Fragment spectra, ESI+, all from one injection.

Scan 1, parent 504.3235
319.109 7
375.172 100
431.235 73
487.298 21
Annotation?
Tentative composition C29H47NO4P+. (p = 0.59). RT = 324 s.
Candidates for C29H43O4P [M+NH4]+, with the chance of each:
- CC(C)(C)c1cc2c(c(C(C)(C)C)c1)OP(=O)(O)Oc1c(cc(C(C)(C)C)cc1C(C)(C)C)C2, p=0.47
- not listed, p=0.53
Fragment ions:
- 487.298 C29H44O4P+
- 431.235 C25H36O4P+
- 375.172 C21H28O4P+
- 319.109 C17H20O4P+

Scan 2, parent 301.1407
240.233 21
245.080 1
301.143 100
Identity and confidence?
The ion is C16H22NaO4+. Another ion of the same compound would help confirm this. RT = 329 s

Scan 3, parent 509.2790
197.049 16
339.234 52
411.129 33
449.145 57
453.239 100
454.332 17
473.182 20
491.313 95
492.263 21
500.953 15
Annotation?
Tentative composition C29H43NaO4P+. Another ion of the same compound would help confirm this. Much of the strong signal is not assigned to this ion. RT = 333 s

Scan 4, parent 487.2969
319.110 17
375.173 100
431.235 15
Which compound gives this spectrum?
Tentatively CC(C)(C)c1cc2c(c(C(C)(C)C)c1)OP(=O)(O)Oc1c(cc(C(C)(C)C)cc1C(C)(C)C)C2 (C29H43O4P, [M+H]+). (p = 0.54). RT = 338 s.
Candidates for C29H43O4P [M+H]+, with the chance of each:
- CC(C)(C)c1cc2c(c(C(C)(C)C)c1)OP(=O)(O)Oc1c(cc(C(C)(C)C)cc1C(C)(C)C)C2, p=0.54
- CC(C)(C)c1ccc2c(C(C)(C)C)c1Cc1c(C(C)(C)C)ccc(c1C(C)(C)C)OP(=O)(O)O2, p=0.04
- COP1(=O)Oc2c(cc(C(C)(C)C)cc2C(C)(C)C)-c2cc(C(C)(C)C)cc(C(C)(C)C)c2O1, p=0.04
- CC(C)(C)c1cc2c(c(C(C)(C)C)c1)Cc1c(cc(C(C)(C)C)cc1C(C)(C)C)OP(=O)(O)O2, p=0.04
- not listed, p=0.34
Fragment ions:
- 431.235 C25H36O4P+
- 375.173 C21H28O4P+
- 319.110 C17H20O4P+

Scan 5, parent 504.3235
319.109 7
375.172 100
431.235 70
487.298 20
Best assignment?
Tentative composition C29H47NO4P+. (p = 0.59). RT = 347 s.
Candidates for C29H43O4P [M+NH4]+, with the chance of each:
- CC(C)(C)c1cc2c(c(C(C)(C)C)c1)OP(=O)(O)Oc1c(cc(C(C)(C)C)cc1C(C)(C)C)C2, p=0.47
- not listed, p=0.53
Fragment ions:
- 487.298 C29H44O4P+
- 431.235 C25H36O4P+
- 375.172 C21H28O4P+
- 319.109 C17H20O4P+

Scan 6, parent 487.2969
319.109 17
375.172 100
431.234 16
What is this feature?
Tentatively CC(C)(C)c1cc2c(c(C(C)(C)C)c1)OP(=O)(O)Oc1c(cc(C(C)(C)C)cc1C(C)(C)C)C2 (C29H43O4P, [M+H]+). Class: Organic phosphoric acids and derivatives. (p = 0.54). RT = 348 s.
Candidates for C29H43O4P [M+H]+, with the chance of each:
- CC(C)(C)c1cc2c(c(C(C)(C)C)c1)OP(=O)(O)Oc1c(cc(C(C)(C)C)cc1C(C)(C)C)C2, p=0.54
- CC(C)(C)c1ccc2c(C(C)(C)C)c1Cc1c(C(C)(C)C)ccc(c1C(C)(C)C)OP(=O)(O)O2, p=0.04
- COP1(=O)Oc2c(cc(C(C)(C)C)cc2C(C)(C)C)-c2cc(C(C)(C)C)cc(C(C)(C)C)c2O1, p=0.04
- CC(C)(C)c1cc2c(c(C(C)(C)C)c1)Cc1c(cc(C(C)(C)C)cc1C(C)(C)C)OP(=O)(O)O2, p=0.04
- not listed, p=0.34
Fragment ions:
- 431.234 C25H36O4P+
- 375.172 C21H28O4P+
- 319.109 C17H20O4P+

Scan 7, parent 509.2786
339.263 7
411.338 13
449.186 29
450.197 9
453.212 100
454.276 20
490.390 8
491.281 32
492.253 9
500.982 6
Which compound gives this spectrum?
The ion is C29H43NaO4P+. Another ion of the same compound would help confirm this. RT = 352 s

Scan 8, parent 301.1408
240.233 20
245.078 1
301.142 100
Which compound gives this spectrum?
C16H22NaO4+; most likely C16H22O4 as [M+Na]+. No structure assigned. RT = 353 s

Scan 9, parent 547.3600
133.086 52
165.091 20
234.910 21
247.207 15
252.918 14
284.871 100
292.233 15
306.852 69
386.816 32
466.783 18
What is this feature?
By mass alone: 133.086 C6H13O3+. Commonly read as 133.086 (polyethylene glycol unit), though other structures fit. No confident formula. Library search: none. RT = 354 s

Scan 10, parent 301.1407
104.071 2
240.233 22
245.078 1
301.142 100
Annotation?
Tentative composition C16H22NaO4+. RT = 365 s

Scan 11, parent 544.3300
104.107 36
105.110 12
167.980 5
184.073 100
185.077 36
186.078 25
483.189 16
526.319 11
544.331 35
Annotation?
Probably LPC 20:5, C28H48NO7P, as [M+H]+. What was isolated is the M+2 isotope of that ion. (p = 0.77). RT = 366 s

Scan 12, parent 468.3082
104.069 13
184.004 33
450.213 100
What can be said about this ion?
Tentative composition C22H47NO7P+. This scan alone may not settle the call. Much of the strong signal is not assigned to this ion. RT = 372 s

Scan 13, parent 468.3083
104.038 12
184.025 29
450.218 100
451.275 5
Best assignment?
Tentative composition C22H47NO7P+. This scan alone may not settle the call. Much of the strong signal is not assigned to this ion. RT = 385 s

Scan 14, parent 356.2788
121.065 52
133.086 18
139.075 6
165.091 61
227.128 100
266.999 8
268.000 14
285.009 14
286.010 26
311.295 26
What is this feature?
Tentatively CC(C)(C)CC(C)(C)c1ccc(OCCOCCOCCO)cc1 (C20H34O4, [M+NH4]+). (p = 0.70). RT = 389 s.
Candidates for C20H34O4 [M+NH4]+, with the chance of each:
- CC(C)(C)CC(C)(C)c1ccc(OCCOCCOCCO)cc1, p=0.70
- CCCCCC(C)(C)c1ccc(OCCOCCOCCO)cc1, p=0.03
- not listed, p=0.27
Fragment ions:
- 227.128 C12H19O4+
- 165.091 C10H13O2+
- 139.075 C8H11O2+
- 121.065 C8H9O+

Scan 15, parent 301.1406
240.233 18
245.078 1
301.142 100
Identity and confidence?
The ion is C16H22NaO4+. Another ion of the same compound would help confirm this. RT = 398 s

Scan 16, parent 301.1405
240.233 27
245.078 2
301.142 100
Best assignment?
Tentative composition C16H22NaO4+. RT = 410 s

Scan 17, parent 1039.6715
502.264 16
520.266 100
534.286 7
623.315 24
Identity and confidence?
Tentative composition C52H101N2O14P2+. This scan alone may not settle the call. Much of the strong signal is not assigned to this ion. RT = 412 s

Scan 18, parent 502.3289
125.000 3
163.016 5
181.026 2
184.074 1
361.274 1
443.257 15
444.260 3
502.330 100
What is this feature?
Tentative composition C26H49NO6P+. (p = 0.88). RT = 412 s.
Fragment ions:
- 502.330 C26H49NO6P+ precursor
- 443.257 C23H40O6P+
- 361.274 C23H37O3+
- 184.074 C5H15NO4P+
- 181.026 C5H10O5P+
- 163.016 C5H8O4P+
- 125.000 C2H6O4P+

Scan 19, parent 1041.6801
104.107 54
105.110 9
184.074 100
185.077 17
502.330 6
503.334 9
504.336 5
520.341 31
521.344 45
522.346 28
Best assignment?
Tentative composition C52H101N2O14P2+. What was isolated is the M+2 isotope of that ion. (p = 0.68). RT = 414 s

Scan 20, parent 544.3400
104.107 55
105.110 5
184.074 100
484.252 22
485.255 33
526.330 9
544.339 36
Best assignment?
Probably LPC 20:4, C28H50NO7P, as [M+H]+. (p = 0.75). RT = 419 s.
Fragment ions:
- 544.339 C28H51NO7P+ precursor
- 526.330 C28H49NO6P+
- 184.074 C5H15NO4P+
- 104.107 C5H14NO+

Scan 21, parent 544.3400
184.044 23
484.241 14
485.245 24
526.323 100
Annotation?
The ion is C28H51NO7P+. This scan alone may not settle the call. RT = 420 s

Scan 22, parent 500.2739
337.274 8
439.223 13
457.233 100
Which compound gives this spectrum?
Tentatively the lipid LPE 18:2 (C23H44NO7P, [M+Na]+). (p = 0.53). RT = 424 s.
Fragment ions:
- 457.233 C21H39NaO7P+
- 439.223 C21H37NaO6P+
- 337.274 C21H37O3+

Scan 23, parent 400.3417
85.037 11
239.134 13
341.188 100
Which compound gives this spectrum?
The ion is C23H46NO4+. Much of the strong signal is not assigned to this ion. RT = 434 s

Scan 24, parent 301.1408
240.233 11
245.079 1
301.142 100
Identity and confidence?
The ion is C16H22NaO4+. Another ion of the same compound would help confirm this. RT = 436 s

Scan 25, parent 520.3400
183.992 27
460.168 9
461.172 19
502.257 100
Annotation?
The ion is C26H51NO7P+. This scan alone may not settle the call. Much of the strong signal is not assigned to this ion. RT = 439 s

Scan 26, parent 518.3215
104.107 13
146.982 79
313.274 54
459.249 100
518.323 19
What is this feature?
Tentatively the lipid LPC 16:0 (C24H50NO7P, [M+Na]+). (p = 0.64). RT = 445 s.
Fragment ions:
- 518.323 C24H50NNaO7P+ precursor
- 459.249 C21H41NaO7P+
- 313.274 C19H37O3+
- 146.982 C2H5NaO4P+
- 104.107 C5H14NO+

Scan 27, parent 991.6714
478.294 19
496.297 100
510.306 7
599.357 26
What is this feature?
The ion is C48H101N2O14P2+. This scan alone may not settle the call. (p = 0.96). RT = 452 s

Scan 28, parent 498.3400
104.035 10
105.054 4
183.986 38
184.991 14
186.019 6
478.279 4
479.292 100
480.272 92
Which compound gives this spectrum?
Tentative composition C27H48NO7+. This scan alone may not settle the call. Much of the strong signal is not assigned to this ion. RT = 453 s

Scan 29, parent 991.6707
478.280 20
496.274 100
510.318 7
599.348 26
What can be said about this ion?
The ion is C48H101N2O14P2+. This scan alone may not settle the call. (p = 0.94). RT = 461 s.
Fragment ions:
- 599.348 C28H57O9P2+
- 510.318 C24H49NO8P+

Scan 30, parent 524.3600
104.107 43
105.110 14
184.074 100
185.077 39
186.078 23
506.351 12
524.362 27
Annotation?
Tentative composition C26H53NO7P+. What was isolated is the M+2 isotope of that ion. (p = 0.79). RT = 468 s

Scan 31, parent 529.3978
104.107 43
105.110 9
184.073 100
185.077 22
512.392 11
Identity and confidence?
By mass alone: 104.107 C5H14NO+. Commonly read as 104.107 (choline), though other structures fit. Formula candidates: C25H58N2O7P+ (score 0.08, explains 72%). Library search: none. RT = 469 s

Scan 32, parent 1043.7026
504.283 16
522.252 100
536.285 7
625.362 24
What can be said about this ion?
The ion is C52H105N2O14P2+. This scan alone may not settle the call. Much of the strong signal is not assigned to this ion. RT = 470 s

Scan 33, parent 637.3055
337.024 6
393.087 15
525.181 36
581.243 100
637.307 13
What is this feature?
Tentative composition C33H51O8P2+. Another ion of the same compound would help confirm this. (p = 0.66). RT = 481 s.
Fragment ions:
- 637.307 C33H51O8P2+ precursor
- 581.243 C29H43O8P2+
- 525.181 C25H35O8P2+
- 393.087 C15H23O8P2+
- 337.024 C11H15O8P2+

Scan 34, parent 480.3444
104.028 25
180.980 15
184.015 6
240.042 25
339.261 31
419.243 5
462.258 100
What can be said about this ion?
The ion is C24H51NO6P+. This scan alone may not settle the call. Much of the strong signal is not assigned to this ion. RT = 486 s

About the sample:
Source: Homo sapiens
MS platform: LTQ Velos ETD
Method: LC-MS/MS lipidomics positive mode
Material: blood plasma
Clinical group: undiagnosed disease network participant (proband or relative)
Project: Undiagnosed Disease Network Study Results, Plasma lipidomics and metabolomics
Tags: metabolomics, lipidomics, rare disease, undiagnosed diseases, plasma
